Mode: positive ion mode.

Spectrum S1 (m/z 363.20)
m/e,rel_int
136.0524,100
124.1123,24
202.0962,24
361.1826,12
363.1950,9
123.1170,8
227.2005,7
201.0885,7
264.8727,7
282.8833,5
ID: By mass alone: 124.1123 C8H14N+, 123.1170 C9H15+. RT 1680 s.

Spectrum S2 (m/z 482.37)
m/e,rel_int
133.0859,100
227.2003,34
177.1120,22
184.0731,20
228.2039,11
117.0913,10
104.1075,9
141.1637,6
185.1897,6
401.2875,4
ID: By mass alone: 117.0913 C6H13O2+, 104.1075 C5H14NO+. RT 1680 s.

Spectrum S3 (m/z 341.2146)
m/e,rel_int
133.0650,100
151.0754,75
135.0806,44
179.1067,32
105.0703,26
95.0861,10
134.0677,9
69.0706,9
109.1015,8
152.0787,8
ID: By mass alone: 109.1015 C8H13+, 105.0703 C8H9+, 95.0861 C7H11+, 69.0706 C5H9+. RT 1681 s.

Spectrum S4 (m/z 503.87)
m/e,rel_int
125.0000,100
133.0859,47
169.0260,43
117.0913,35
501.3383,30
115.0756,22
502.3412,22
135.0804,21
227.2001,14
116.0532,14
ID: By mass alone: 117.0913 C6H13O2+, 115.0756 C6H11O2+. RT 1681 s.

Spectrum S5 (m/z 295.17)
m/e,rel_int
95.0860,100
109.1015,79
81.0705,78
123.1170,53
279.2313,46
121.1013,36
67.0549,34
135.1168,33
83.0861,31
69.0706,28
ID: By mass alone: 135.1168 C10H15+, 123.1170 C9H15+, 121.1013 C9H13+, 109.1015 C8H13+, 95.0860 C7H11+, 83.0861 C6H11+, 81.0705 C6H9+, 69.0706 C5H9+, 67.0549 C5H7+. RT 1681 s.

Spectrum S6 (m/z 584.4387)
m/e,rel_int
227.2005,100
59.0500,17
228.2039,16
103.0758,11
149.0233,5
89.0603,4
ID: By mass alone: 103.0758 C5H11O2+, 59.0500 C3H7O+. RT 1682 s.

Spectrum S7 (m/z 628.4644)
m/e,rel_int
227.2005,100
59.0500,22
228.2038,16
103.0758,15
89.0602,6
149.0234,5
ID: By mass alone: 103.0758 C5H11O2+, 89.0602 C4H9O2+, 59.0500 C3H7O+. RT 1682 s.

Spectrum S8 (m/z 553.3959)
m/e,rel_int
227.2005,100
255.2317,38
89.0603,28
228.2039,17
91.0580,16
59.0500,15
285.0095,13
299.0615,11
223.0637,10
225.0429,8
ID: By mass alone: 89.0603 C4H9O2+, 59.0500 C3H7O+. RT 1682 s.

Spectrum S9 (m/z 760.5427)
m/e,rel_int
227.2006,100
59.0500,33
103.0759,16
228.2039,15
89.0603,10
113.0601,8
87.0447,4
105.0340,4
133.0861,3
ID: By mass alone: 113.0601 C6H9O2+, 103.0759 C5H11O2+, 89.0603 C4H9O2+, 59.0500 C3H7O+. RT 1682 s.

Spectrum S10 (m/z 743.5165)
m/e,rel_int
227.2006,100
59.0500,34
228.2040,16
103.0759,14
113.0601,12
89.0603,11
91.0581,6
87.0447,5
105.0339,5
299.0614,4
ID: By mass alone: 113.0601 C6H9O2+, 103.0759 C5H11O2+, 89.0603 C4H9O2+, 87.0447 C4H7O2+, 59.0500 C3H7O+. RT 1683 s.

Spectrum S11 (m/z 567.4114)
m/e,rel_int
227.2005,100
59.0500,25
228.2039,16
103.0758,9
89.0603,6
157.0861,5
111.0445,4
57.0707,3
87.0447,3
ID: By mass alone: 103.0758 C5H11O2+, 89.0603 C4H9O2+, 59.0500 C3H7O+. RT 1683 s.

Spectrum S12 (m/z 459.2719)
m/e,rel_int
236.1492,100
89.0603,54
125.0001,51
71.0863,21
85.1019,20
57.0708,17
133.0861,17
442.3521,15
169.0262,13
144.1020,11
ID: By mass alone: 89.0603 C4H9O2+, 85.1019 C6H13+, 71.0863 C5H11+. RT 1684 s.

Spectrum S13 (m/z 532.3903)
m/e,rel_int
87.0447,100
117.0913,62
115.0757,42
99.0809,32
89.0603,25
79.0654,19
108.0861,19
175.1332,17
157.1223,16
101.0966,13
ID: By mass alone: 117.0913 C6H13O2+, 115.0757 C6H11O2+, 101.0966 C6H13O+, 99.0809 C6H11O+, 89.0603 C4H9O2+, 87.0447 C4H7O2+. RT 1684 s.

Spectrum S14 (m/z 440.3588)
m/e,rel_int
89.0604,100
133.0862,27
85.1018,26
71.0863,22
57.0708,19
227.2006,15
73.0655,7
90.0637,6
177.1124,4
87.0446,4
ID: By mass alone: 89.0604 C4H9O2+, 85.1018 C6H13+, 73.0655 C4H9O+, 71.0863 C5H11+. RT 1684 s.

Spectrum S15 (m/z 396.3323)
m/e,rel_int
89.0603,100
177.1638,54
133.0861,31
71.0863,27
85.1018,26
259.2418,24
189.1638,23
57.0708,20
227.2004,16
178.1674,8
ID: By mass alone: 89.0603 C4H9O2+, 85.1018 C6H13+, 71.0863 C5H11+. RT 1684 s.

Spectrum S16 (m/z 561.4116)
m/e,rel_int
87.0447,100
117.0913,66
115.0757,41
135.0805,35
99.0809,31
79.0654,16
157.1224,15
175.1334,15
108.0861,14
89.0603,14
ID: By mass alone: 117.0913 C6H13O2+, 115.0757 C6H11O2+, 99.0809 C6H11O+, 89.0603 C4H9O2+, 87.0447 C4H7O2+. RT 1684 s.

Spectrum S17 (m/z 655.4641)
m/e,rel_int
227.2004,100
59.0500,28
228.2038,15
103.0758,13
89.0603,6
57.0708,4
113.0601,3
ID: By mass alone: 103.0758 C5H11O2+, 89.0603 C4H9O2+, 59.0500 C3H7O+. RT 1684 s.

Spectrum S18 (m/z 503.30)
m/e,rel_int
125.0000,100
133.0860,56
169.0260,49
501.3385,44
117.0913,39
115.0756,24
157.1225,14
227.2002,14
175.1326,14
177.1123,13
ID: By mass alone: 117.0913 C6H13O2+, 115.0756 C6H11O2+. RT 1685 s.

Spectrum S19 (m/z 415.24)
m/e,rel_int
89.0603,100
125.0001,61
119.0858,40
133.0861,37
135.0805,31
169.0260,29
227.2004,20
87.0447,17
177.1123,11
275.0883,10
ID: By mass alone: 119.0858 C9H11+, 89.0603 C4H9O2+, 87.0447 C4H7O2+. RT 1685 s.

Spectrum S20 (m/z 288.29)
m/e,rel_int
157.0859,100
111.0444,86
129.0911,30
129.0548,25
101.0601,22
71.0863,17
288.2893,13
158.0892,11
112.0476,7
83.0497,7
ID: By mass alone: 83.0497 C5H7O+, 71.0863 C5H11+. RT 1685 s.

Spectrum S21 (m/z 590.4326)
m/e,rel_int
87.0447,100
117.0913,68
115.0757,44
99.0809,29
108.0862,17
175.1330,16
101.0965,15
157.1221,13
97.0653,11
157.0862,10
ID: By mass alone: 157.0862 C8H13O3+, 117.0913 C6H13O2+, 115.0757 C6H11O2+, 101.0965 C6H13O+, 99.0809 C6H11O+, 97.0653 C6H9O+, 87.0447 C4H7O2+. RT 1685 s.

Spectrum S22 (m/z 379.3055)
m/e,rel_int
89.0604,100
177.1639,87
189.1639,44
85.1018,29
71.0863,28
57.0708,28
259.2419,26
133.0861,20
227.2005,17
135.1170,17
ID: By mass alone: 135.1170 C10H15+, 89.0604 C4H9O2+, 85.1018 C6H13+, 71.0863 C5H11+. RT 1685 s.

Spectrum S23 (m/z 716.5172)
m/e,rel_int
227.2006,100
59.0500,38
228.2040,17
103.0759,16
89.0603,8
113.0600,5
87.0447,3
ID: By mass alone: 113.0600 C6H9O2+, 103.0759 C5H11O2+, 89.0603 C4H9O2+. RT 1686 s.

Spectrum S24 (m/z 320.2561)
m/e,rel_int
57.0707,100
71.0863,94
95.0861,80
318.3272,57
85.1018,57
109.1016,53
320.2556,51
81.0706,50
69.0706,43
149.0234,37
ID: By mass alone: 109.1016 C8H13+, 95.0861 C7H11+, 85.1018 C6H13+, 81.0706 C6H9+, 71.0863 C5H11+, 69.0706 C5H9+. RT 1686 s.

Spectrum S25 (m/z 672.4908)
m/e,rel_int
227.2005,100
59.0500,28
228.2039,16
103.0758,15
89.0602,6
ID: By mass alone: 103.0758 C5H11O2+, 89.0602 C4H9O2+, 59.0500 C3H7O+. RT 1686 s.

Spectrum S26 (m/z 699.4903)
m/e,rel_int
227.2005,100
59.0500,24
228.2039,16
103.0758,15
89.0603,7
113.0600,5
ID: By mass alone: 103.0758 C5H11O2+, 89.0603 C4H9O2+, 59.0500 C3H7O+. RT 1686 s.

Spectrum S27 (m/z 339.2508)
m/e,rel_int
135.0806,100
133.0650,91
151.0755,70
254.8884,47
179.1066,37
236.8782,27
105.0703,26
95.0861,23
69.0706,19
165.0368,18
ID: By mass alone: 105.0703 C8H9+, 95.0861 C7H11+, 69.0706 C5H9+. RT 1687 s.

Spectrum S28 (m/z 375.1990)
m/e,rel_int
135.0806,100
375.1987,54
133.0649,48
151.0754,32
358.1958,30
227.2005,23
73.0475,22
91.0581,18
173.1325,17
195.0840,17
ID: Unknown. RT 1687 s.

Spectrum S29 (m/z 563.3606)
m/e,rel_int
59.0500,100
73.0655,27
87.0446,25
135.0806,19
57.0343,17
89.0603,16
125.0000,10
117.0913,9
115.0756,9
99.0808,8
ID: By mass alone: 117.0913 C6H13O2+, 115.0756 C6H11O2+, 99.0808 C6H11O+, 89.0603 C4H9O2+, 87.0446 C4H7O2+, 73.0655 C4H9O+, 59.0500 C3H7O+, 57.0343 C3H5O+. RT 1687 s.

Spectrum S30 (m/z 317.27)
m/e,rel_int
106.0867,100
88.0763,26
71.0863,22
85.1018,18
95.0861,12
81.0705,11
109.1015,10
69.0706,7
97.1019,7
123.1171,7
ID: By mass alone: 109.1015 C8H13+, 106.0867 C4H12NO2+, 97.1019 C7H13+, 95.0861 C7H11+, 88.0763 C4H10NO+, 85.1018 C6H13+, 81.0705 C6H9+, 71.0863 C5H11+, 69.0706 C5H9+. RT 1687 s.

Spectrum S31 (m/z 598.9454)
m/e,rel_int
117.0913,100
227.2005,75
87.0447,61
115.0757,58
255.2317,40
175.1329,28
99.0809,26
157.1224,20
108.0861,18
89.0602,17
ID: By mass alone: 117.0913 C6H13O2+, 115.0757 C6H11O2+, 99.0809 C6H11O+, 89.0602 C4H9O2+, 87.0447 C4H7O2+. RT 1687 s.

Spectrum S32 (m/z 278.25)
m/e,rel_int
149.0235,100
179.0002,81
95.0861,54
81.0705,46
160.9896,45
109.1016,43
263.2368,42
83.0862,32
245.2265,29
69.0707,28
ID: By mass alone: 109.1016 C8H13+, 95.0861 C7H11+, 83.0862 C6H11+, 81.0705 C6H9+, 69.0707 C5H9+. RT 1687 s.

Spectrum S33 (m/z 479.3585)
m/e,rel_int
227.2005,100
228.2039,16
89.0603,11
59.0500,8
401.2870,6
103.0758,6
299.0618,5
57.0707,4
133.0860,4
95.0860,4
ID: By mass alone: 103.0758 C5H11O2+, 89.0603 C4H9O2+, 59.0500 C3H7O+. RT 1688 s.

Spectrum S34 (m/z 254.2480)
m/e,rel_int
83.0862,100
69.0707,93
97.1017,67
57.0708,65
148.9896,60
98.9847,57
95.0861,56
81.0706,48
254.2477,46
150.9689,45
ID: By mass alone: 97.1017 C7H13+, 95.0861 C7H11+, 83.0862 C6H11+, 81.0706 C6H9+, 69.0707 C5H9+. RT 1688 s.

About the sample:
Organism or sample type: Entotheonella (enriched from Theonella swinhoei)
Instrument: Q Exactive
Dataset: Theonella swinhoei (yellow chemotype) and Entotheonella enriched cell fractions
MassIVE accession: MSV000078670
